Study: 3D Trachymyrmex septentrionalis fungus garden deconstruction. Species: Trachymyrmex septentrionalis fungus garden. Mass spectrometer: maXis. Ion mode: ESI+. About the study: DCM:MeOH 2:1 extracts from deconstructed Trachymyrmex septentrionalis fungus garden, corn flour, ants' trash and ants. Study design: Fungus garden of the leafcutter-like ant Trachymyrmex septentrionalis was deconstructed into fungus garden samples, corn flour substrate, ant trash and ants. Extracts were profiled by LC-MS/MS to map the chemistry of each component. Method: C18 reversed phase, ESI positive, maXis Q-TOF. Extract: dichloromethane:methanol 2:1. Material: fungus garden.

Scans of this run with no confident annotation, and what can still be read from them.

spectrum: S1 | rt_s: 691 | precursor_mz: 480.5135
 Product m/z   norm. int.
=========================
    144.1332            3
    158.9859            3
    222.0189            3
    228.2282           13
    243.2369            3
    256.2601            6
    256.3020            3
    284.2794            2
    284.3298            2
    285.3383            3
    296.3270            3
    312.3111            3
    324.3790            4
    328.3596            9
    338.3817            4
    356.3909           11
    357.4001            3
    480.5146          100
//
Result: Tentative composition C32H66NO+. This scan alone may not settle the call.

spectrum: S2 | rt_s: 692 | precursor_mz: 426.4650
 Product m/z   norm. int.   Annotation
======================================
    114.1258            7
    184.2030            6
    254.2791           13
    282.3088           13
    284.3305           13   C19H42N+
    285.3293            6
    300.3253           69  C19H42NO+
    301.3298           35
    310.3513            7
    324.3606            7
    338.3777          100 C23H48N+ loss of C5H12O
    339.3792           32
    341.3947            7
    356.3895           47 C23H50NO+ loss of C5H10
    357.3882           12
    382.4389            7
    424.4856           54
    426.4657           16  precursor
//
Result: Tentative composition C28H60NO+. This scan alone may not settle the call.

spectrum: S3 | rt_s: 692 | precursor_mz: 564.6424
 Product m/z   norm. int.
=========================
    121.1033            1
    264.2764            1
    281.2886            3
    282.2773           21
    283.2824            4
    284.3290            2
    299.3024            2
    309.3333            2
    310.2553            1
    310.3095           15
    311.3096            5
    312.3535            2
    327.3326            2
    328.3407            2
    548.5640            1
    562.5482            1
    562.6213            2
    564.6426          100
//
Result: Tentative composition C39H82N+. This scan alone may not settle the call.

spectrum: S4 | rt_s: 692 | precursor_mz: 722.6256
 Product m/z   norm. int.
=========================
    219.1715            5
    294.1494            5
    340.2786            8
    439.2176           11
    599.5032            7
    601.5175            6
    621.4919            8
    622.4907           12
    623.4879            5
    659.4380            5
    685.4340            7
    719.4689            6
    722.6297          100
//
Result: Composition C42H85NNaO6+; not identified further. This ion alone may not settle the call.

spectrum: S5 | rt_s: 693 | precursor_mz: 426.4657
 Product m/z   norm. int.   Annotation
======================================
    198.2207            6
    226.2509            6
    240.2684            7   C16H34N+
    282.3121           17
    283.3185            6
    300.3252           83  C19H42NO+
    301.3292           22
    303.3290            6
    310.3405            5
    311.3504            7
    324.3530            7
    338.3772          100 C23H48N+ loss of C5H12O
    339.3781           29
    340.3849           12
    356.3867           36
    357.3888            7
    424.4851           36
    426.4692           21  precursor
//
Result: Tentative composition C28H60NO+. This scan alone may not settle the call.

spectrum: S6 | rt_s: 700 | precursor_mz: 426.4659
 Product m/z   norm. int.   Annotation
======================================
    156.1769            4
    212.2353            5
    268.2949            4
    282.3140            9
    296.3350            5
    300.3265           37  C19H42NO+
    301.3277           10
    324.3629            6   C22H46N+
    338.3773          100 C23H48N+ loss of C5H12O
    339.3812           25
    340.3934           11 C23H50N+ loss of C5H10O
    356.3893           66 C23H50NO+ loss of C5H10
    357.3940           12
    424.4877           12
    426.4643           31  precursor
//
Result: Tentative composition C28H60NO+. This scan alone may not settle the call.

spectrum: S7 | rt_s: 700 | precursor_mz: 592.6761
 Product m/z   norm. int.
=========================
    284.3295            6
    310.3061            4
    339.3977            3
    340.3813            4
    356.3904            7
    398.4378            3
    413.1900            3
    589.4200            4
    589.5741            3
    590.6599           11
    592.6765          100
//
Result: Tentative composition C41H86N+.

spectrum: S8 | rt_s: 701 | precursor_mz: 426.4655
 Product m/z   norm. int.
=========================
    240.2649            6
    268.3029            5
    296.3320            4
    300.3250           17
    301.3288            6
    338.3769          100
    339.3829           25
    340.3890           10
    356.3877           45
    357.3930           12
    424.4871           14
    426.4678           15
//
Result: Tentative composition C28H60NO+. This scan alone may not settle the call.

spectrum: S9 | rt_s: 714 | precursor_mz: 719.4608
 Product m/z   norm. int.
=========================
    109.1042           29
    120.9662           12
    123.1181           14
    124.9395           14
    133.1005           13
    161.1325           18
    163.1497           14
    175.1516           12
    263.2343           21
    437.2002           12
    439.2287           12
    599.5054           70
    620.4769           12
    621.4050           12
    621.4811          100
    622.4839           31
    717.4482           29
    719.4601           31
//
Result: Tentative composition C39H69NaO8P+.

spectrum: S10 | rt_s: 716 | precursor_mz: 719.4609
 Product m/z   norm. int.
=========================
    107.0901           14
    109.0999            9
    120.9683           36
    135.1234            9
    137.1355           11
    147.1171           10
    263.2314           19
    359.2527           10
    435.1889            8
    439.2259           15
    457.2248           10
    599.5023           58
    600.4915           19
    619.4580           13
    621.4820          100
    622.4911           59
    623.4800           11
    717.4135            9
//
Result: Tentative composition C39H69NaO8P+.

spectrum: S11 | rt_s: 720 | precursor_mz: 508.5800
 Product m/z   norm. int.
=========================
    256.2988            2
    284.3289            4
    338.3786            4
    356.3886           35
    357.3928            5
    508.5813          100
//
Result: Tentative composition C35H74N+. This scan alone may not settle the call.

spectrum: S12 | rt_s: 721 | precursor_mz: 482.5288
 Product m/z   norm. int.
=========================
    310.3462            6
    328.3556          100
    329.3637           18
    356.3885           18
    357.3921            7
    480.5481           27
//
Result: Composition C32H68NO+; not identified further. This scan alone may not settle the call.

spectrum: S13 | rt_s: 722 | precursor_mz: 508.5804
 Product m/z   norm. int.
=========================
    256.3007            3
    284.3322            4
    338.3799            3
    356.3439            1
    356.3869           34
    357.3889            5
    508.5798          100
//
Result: Tentative composition C35H74N+. This scan alone may not settle the call.

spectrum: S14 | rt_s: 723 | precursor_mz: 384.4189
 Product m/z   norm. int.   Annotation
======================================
    254.2854            5   C17H36N+
    256.3064            5
    272.2892            8
    282.3179           10   C19H40N+
    300.3186            9
    310.3449           17
    328.3564          100 C21H46NO+ loss of C4H8
    329.3585           20
    338.3758           45
    339.3845            7
    382.4346           14
    384.4200            9  precursor
//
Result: Composition C25H54NO+; not identified further. This scan alone may not settle the call.

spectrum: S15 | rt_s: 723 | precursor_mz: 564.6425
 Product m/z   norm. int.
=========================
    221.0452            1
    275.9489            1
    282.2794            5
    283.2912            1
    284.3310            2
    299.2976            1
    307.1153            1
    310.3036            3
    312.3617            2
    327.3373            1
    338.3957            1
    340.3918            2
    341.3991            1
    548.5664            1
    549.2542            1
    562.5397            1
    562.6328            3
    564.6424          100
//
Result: Tentative composition C39H82N+.

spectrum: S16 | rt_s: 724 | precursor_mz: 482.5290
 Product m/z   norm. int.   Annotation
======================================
    100.0702            4
    114.1288            5    C7H16N+
    285.3333            6
    310.3465            6   C21H44N+
    328.3587          100  C21H46NO+
    329.3590           24
    330.3657            6
    338.3766            5
    356.3894           42  C23H50NO+
    357.3922            6
    358.3888            5
    480.5473           51
//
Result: Tentative composition C32H68NO+.

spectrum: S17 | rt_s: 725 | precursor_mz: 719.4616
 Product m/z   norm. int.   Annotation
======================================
    120.9679           26   C2H2O4P+
    133.0992           11
    137.1336           12    C10H17+
    151.1550            7
    153.1273            8   C10H17O+
    263.2347           19 C16H32NaO+
    437.2015            7
    439.2220           16 C21H37NaO6P+
    457.2290           14
    461.2010           16
    599.5053          100 C37H68NaO4+
    600.5023           34
    601.5146           11
    621.4839           99 C39H66NaO4+ loss of H3PO4
    622.4822           35
    623.4980           17
    717.4467           30
    719.4648           39  precursor
//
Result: A weak lead: PA 36:4, C39H69O8P, [M+Na]+.

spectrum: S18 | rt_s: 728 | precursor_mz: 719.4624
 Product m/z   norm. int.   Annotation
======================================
     95.0862           11     C7H11+
    109.1036            8
    120.9661           40
    123.1191           18
    263.2379           30   C18H31O+
    437.2032           12
    461.2051           22 C23H35NaO6P+
    575.4987           23
    597.4894            9 C37H66NaO4+
    599.5071           77 C37H68NaO4+
    600.4977           22
    601.5086           10
    619.4794           13
    621.4852          100 C39H66NaO4+ loss of H3PO4
    622.4911           45
    623.4958           16
    717.4418           37
    719.4630           52  precursor
//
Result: Likely the lipid PA 36:4 (C39H69O8P, [M+Na]+).

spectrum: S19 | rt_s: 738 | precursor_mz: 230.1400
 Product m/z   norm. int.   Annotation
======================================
    107.0630           14
    118.9664            2
    124.0866           36   C6H10N3+
    125.0897            2
    126.0953            2
    133.0712            3
    147.0928            5 C9H11N2+ loss of C3H5N3
    148.0868           20 C8H10N3+ loss of C4H6N2
    149.0847           21
    150.0916            2
    158.0756            3
    172.0886           12 C10H10N3+ loss of C2H6N2
    175.0732            2
    184.8979            2
    186.0999            2
    189.1154           15 C10H13N4+ loss of C2H3N
    190.1176            3
    230.1409          100  precursor
//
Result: Tentative composition C12H16N5+. This ion alone may not settle the call.

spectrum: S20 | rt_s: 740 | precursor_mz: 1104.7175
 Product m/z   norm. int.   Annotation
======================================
    158.9685            5    CH4O7P+
    186.0901            5 C5H17NO4P+
    226.9521            8
    257.1258            5   C9H21O8+
    265.2497            5
    282.2774            8
    326.2631            5
    358.2933            5
    359.1731            5  C17H27O8+
    664.6256            7 C42H82NO4+
    680.6571           19 C43H86NO4+
    682.5522            5
    682.6345          100 C42H84NO5+
    683.6350           45
    684.6416            7
//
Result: [M+H]+ of C54H106NO19P; a weak lead is MIPC-D (C24), CCCCCCCCCCCCCCCCCCCCCC(O)C(O)C(=O)NC(COP(=O)(O)OC1C(O)C(O)C(O)C(O)C1OC1OC(CO)C(O)C(O)C1O)C(O)C(O)CCCCCCCCCCCCCC or something close to it.
Structure candidates for C54H106NO19P [M+H]+, most likely first: MIPC-D (C24), CCCCCCCCCCCCCCCCCCCCCC(O)C(O)C(=O)NC(COP(=O)(O)OC1C(O)C(O)C(O)C(O)C1OC1OC(CO)C(O)C(O)C1O)C(O)C(O)CCCCCCCCCCCCCC, p=0.10; not listed, p=0.90

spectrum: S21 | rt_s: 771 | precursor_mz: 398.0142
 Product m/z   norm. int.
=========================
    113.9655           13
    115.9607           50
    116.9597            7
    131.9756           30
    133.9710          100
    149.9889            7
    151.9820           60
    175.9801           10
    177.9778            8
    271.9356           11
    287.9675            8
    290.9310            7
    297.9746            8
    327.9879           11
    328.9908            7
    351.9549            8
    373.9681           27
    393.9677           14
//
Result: Reads as inorganic or metal-containing ion.
